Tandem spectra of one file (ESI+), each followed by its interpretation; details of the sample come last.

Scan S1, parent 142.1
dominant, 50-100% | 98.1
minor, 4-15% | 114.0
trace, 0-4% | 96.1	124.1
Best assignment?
Best ion formula, uncertain: C6H12N3O+. This scan alone may not settle the call. Elutes at 13.6 min. Energy setting: 35.

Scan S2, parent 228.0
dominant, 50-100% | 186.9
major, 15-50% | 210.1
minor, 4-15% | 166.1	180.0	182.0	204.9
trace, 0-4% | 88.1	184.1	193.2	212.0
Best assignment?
Reads as inorganic or metal-containing ion. This scan alone may not settle the call. Elutes at 13.8 min. Energy setting: 35.

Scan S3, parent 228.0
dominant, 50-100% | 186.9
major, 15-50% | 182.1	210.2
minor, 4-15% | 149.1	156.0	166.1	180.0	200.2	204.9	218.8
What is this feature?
Reads as inorganic or metal-containing ion. This scan alone may not settle the call. Elutes at 13.9 min. Energy setting: 35.

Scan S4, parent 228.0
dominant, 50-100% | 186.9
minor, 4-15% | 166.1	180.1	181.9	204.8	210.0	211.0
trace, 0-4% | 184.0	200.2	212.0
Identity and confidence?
Reads as inorganic or metal-containing ion. This scan alone may not settle the call. Elutes at 13.6 min. Energy setting: 35.

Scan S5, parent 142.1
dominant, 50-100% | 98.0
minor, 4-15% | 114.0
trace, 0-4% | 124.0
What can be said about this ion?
Best ion formula, uncertain: C6H12N3O+. This scan alone may not settle the call. Elutes at 13.6 min. Energy setting: 35.

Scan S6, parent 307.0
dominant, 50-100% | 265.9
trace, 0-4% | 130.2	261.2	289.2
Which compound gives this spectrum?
Reads as inorganic or metal-containing ion. Elutes at 13.8 min. Energy setting: 35.

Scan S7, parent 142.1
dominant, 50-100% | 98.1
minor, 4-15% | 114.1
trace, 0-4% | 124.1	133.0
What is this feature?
Best ion formula, uncertain: C6H12N3O+. Elutes at 13.8 min. Energy setting: 35.

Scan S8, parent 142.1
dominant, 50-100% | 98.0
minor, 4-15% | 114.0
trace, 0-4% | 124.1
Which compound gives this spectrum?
Best ion formula, uncertain: C6H12N3O+. This scan alone may not settle the call. Elutes at 13.9 min. Energy setting: 35.

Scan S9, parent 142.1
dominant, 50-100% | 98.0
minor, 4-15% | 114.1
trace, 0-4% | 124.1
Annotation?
Best ion formula, uncertain: C6H12N3O+. This scan alone may not settle the call. Elutes at 13.8 min. Energy setting: 35.

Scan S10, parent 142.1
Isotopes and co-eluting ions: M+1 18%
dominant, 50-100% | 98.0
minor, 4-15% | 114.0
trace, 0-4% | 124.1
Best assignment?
Best ion formula, uncertain: C6H12N3O+. This scan alone may not settle the call. Elutes at 13.5 min. Energy setting: 35.

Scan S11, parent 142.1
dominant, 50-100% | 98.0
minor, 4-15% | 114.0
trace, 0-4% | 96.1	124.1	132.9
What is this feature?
Best ion formula, uncertain: C6H12N3O+. This scan alone may not settle the call. Elutes at 13.7 min. Energy setting: 35.

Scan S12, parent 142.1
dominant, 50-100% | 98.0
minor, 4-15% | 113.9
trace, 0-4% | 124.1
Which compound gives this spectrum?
Best ion formula, uncertain: C6H12N3O+. This scan alone may not settle the call. The spectrum may be mixed. Elutes at 14.0 min. Energy setting: 35.

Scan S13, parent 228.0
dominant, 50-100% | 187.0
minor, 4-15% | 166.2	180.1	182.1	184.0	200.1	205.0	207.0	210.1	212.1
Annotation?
Reads as inorganic or metal-containing ion. This scan alone may not settle the call. Elutes at 13.6 min. Energy setting: 35.

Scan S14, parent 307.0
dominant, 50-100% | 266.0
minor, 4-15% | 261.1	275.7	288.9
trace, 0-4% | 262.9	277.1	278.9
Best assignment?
Reads as inorganic or metal-containing ion. Elutes at 13.8 min. Energy setting: 35.

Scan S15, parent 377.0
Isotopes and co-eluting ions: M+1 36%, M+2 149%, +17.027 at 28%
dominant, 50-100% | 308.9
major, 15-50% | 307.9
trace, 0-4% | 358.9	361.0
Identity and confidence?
Reads as inorganic or metal-containing ion. Elutes at 13.8 min. Energy setting: 35.

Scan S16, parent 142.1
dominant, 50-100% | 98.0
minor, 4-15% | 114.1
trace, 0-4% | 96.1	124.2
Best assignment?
Best ion formula, uncertain: C6H12N3O+. This scan alone may not settle the call. Elutes at 13.7 min. Energy setting: 35.

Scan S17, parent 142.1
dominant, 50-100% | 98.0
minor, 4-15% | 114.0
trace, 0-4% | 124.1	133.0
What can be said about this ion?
Best ion formula, uncertain: C6H12N3O+. This scan alone may not settle the call. Elutes at 14.0 min. Energy setting: 35.

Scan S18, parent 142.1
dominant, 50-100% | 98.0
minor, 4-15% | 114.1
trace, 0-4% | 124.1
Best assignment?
Best ion formula, uncertain: C6H12N3O+. This scan alone may not settle the call. Elutes at 13.8 min. Energy setting: 35.

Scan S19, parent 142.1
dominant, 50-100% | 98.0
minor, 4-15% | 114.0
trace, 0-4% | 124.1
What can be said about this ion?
Best ion formula, uncertain: C6H12N3O+. This scan alone may not settle the call. Elutes at 13.9 min. Energy setting: 35.

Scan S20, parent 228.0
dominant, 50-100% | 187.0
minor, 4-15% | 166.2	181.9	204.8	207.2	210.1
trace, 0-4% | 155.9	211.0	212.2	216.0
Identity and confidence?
Reads as inorganic or metal-containing ion. This scan alone may not settle the call. Elutes at 13.8 min. Energy setting: 35.

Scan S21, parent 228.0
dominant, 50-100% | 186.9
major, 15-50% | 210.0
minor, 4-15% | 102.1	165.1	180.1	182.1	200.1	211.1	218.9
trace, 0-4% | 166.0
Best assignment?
Reads as inorganic or metal-containing ion. This scan alone may not settle the call. Elutes at 13.8 min. Energy setting: 35.

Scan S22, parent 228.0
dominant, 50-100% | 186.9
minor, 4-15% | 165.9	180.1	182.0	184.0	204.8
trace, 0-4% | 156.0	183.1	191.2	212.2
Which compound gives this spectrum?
Reads as inorganic or metal-containing ion. This scan alone may not settle the call. Elutes at 13.7 min. Energy setting: 35.

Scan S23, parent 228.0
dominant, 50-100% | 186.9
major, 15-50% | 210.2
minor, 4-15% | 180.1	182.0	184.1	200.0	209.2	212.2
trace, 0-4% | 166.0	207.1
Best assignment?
Reads as inorganic or metal-containing ion. This scan alone may not settle the call. Elutes at 13.6 min. Energy setting: 35.

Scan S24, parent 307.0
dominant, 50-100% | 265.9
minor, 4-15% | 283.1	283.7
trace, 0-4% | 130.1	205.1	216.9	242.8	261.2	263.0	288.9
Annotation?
Reads as inorganic or metal-containing ion. Elutes at 14.0 min. Energy setting: 35.

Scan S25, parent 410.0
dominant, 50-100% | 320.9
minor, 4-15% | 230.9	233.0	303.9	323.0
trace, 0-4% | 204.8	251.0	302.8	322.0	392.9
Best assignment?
Reads as inorganic or metal-containing ion. Elutes at 13.3 min. Energy setting: 35.

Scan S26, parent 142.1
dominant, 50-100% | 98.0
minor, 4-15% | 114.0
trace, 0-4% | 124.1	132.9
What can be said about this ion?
Best ion formula, uncertain: C6H12N3O+. This scan alone may not settle the call. Elutes at 13.4 min. Energy setting: 35.

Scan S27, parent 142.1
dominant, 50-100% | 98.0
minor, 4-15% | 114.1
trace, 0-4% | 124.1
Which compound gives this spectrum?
Best ion formula, uncertain: C6H12N3O+. This scan alone may not settle the call. Elutes at 13.7 min. Energy setting: 35.

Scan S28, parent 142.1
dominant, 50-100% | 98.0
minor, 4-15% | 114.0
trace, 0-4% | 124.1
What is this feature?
Best ion formula, uncertain: C6H12N3O+. This scan alone may not settle the call. Elutes at 13.4 min. Energy setting: 35.

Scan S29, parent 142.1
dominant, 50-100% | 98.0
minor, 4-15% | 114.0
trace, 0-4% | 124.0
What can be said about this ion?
Best ion formula, uncertain: C6H12N3O+. This scan alone may not settle the call. Elutes at 13.5 min. Energy setting: 35.

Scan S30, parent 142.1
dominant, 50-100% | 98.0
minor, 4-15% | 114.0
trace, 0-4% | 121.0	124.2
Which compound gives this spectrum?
Best ion formula, uncertain: C6H12N3O+. This scan alone may not settle the call. Elutes at 13.9 min. Energy setting: 35.

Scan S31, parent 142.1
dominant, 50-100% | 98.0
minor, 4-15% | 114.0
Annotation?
Best ion formula, uncertain: C6H12N3O+. This scan alone may not settle the call. Elutes at 14.0 min. Energy setting: 35.

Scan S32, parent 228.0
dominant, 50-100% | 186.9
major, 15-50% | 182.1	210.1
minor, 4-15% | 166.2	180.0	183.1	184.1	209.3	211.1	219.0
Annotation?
Reads as inorganic or metal-containing ion. This scan alone may not settle the call. Elutes at 13.9 min. Energy setting: 35.

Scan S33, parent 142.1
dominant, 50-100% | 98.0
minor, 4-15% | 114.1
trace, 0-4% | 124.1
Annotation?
Best ion formula, uncertain: C6H12N3O+. This scan alone may not settle the call. Elutes at 13.4 min. Energy setting: 35.

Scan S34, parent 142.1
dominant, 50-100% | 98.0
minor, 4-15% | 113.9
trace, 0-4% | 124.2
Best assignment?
Best ion formula, uncertain: C6H12N3O+. This scan alone may not settle the call. Elutes at 13.4 min. Energy setting: 35.

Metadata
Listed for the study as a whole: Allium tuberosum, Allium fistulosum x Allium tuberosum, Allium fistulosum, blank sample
MS platform: LTQ-FT (Thermo Fisher Scientific)
Sample: organism: Allium fistulosum; tissue: leaf; cultivar: Nissatonegi
Project: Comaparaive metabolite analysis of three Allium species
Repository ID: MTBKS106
